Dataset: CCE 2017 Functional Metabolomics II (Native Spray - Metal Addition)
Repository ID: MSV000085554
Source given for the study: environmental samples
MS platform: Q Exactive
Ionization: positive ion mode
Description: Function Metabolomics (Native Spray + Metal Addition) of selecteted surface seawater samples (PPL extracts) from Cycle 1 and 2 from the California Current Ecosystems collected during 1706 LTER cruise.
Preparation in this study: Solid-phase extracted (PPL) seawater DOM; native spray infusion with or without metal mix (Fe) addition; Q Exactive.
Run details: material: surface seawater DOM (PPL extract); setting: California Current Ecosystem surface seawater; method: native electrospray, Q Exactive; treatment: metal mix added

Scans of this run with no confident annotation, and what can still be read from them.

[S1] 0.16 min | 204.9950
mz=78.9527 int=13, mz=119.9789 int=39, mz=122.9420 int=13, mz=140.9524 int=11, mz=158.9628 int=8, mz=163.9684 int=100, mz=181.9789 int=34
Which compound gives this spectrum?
Reads as inorganic or metal-containing ion. (p = 0.80)

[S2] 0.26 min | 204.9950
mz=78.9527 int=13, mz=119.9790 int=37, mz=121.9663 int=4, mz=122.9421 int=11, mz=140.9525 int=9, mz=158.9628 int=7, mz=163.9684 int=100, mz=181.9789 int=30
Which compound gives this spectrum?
Reads as inorganic or metal-containing ion. (p = 0.80)

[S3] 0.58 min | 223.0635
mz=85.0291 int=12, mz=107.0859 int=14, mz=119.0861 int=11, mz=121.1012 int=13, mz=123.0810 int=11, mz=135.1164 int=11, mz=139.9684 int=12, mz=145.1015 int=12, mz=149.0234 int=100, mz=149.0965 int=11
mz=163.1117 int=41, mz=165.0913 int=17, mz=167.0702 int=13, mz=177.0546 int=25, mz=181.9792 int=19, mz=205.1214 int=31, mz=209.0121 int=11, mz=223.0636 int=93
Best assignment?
Fragments with one fitting formula: 119.0861 C9H11+, 107.0859 C8H11+, 85.0291 C4H5O2+. Formula: undetermined. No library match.

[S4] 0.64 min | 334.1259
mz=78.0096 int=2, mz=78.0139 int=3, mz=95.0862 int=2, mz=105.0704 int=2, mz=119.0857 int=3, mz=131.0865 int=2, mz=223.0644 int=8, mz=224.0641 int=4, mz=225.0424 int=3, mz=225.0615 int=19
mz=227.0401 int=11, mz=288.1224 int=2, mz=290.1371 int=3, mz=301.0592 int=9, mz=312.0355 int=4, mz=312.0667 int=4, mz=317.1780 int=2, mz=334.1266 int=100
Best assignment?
Tentatively Domoic acid, CC(=CC=CC(C)C(=O)O)C1CNC(C(=O)O)C1CC(=O)O or a related isomer (C15H21NO6, [M+Na]+). (p = 0.57).
Chance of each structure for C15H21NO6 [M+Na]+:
  Domoic acid, CC(=CC=CC(C)C(=O)O)C1CNC(C(=O)O)C1CC(=O)O, p=0.42
  Isodomoic acid G, CC(C=CCC(C)C(=O)O)=C1CNC(C(=O)O)C1CC(=O)O, p=0.04
  none of these, p=0.54
Peak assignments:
  334.1266: C15H21NNaO6+ (precursor)
  290.1371: C14H21NNaO4+ loss of CO2
  288.1224: C14H19NNaO4+ loss of CH2O2
  131.0865: C10H11+
  119.0857: C9H11+
  105.0704: C8H9+
  95.0862: C7H11+

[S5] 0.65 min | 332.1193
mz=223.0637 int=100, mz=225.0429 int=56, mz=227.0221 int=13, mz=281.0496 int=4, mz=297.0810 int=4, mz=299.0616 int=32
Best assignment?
Reads as siloxane background ion. (p = 0.95)

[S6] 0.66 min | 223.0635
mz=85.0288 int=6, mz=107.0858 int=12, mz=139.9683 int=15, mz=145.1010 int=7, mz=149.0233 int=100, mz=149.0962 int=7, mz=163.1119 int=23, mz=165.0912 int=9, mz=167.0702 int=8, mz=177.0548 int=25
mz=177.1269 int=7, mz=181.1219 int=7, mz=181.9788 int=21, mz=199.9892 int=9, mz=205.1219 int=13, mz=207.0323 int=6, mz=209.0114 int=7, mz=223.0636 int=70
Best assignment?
Fragments with one fitting formula: 107.0858 C8H11+, 85.0288 C4H5O2+. Formula: undetermined. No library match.

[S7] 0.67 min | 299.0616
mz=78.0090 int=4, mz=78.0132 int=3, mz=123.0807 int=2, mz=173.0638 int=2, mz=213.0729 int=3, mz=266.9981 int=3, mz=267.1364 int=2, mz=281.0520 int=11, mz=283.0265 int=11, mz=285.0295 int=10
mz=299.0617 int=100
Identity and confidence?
Losses from the precursor: H2O to 281.0520. Formula: undetermined. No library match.

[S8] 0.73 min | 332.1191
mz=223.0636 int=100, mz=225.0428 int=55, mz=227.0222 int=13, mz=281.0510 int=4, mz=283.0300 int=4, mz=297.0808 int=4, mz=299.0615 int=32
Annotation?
Reads as siloxane background ion. (p = 0.95)

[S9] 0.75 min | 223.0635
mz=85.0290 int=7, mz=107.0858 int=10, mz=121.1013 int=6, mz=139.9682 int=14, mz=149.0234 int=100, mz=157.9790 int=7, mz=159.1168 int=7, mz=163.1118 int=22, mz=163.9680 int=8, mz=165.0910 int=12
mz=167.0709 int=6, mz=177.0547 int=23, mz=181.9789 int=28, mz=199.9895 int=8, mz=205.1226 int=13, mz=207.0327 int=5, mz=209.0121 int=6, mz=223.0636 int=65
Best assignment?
Fragments with one fitting formula: 107.0858 C8H11+, 85.0290 C4H5O2+. Formula: undetermined. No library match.

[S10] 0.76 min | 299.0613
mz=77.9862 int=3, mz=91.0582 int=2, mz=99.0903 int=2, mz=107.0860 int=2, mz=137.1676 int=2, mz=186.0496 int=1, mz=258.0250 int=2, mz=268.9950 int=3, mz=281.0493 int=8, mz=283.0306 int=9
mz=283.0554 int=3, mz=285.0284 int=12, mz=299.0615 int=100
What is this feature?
Reads as metal adduct ion. (p = 0.52)

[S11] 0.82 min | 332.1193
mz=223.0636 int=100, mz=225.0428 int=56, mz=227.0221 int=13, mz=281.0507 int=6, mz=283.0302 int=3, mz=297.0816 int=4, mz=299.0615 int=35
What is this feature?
Reads as siloxane background ion. (p = 0.95)

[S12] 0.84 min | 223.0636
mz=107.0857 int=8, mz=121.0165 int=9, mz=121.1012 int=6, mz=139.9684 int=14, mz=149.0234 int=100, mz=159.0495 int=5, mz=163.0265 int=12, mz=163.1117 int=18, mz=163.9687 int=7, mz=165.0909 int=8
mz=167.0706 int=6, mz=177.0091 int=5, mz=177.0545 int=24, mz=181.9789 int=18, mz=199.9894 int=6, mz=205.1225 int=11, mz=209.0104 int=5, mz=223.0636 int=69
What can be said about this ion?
Fragments with one fitting formula: 107.0857 C8H11+. Formula: undetermined. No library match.

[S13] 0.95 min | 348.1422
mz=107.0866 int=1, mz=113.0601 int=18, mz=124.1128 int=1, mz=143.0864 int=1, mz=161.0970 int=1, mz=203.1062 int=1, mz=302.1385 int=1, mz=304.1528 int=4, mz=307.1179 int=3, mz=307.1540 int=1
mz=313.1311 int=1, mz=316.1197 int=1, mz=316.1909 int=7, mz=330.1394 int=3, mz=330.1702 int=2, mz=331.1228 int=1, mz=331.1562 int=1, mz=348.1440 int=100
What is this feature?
C16H23NNaO6+; most likely C16H23NO6 as [M+Na]+. No structure assigned. (p = 0.76).
Peak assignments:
  348.1440: C16H23NNaO6+ (precursor)
  307.1179: C16H19O6+ loss of H4NNa
  304.1528: C15H23NNaO4+ loss of CO2
  161.0970: C11H13O+
  143.0864: C11H11+
  124.1128: C8H14N+
  113.0601: C6H9O2+
  107.0866: C8H11+

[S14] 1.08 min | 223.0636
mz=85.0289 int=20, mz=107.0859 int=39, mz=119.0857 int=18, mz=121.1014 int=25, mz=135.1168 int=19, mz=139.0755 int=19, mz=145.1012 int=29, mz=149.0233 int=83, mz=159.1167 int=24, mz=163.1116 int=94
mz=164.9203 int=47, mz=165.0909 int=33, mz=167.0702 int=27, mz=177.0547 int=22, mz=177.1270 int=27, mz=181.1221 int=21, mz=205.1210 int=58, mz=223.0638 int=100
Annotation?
Fragments with one fitting formula: 119.0857 C9H11+, 107.0859 C8H11+, 85.0289 C4H5O2+. Formula: undetermined. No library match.

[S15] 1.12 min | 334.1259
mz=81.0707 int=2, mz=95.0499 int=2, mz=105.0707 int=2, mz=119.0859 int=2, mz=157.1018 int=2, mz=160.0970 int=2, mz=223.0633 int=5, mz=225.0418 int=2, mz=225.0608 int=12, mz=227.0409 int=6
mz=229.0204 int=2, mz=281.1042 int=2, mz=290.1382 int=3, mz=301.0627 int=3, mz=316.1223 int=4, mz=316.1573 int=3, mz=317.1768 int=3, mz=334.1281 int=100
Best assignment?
C15H21NNaO6+; most likely C15H21NO6 as [M+Na]+. No structure assigned. (p = 0.82).
Chance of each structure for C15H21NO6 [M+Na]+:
  Domoic acid, CC(=CC=CC(C)C(=O)O)C1CNC(C(=O)O)C1CC(=O)O, p=0.27
  none of these, p=0.73
Peak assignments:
  334.1281: C15H21NNaO6+ (precursor)
  290.1382: C14H21NNaO4+ loss of CO2
  160.0970: C7H14NO3+
  157.1018: C12H13+
  119.0859: C9H11+
  105.0707: C8H9+
  95.0499: C6H7O+
  81.0707: C6H9+
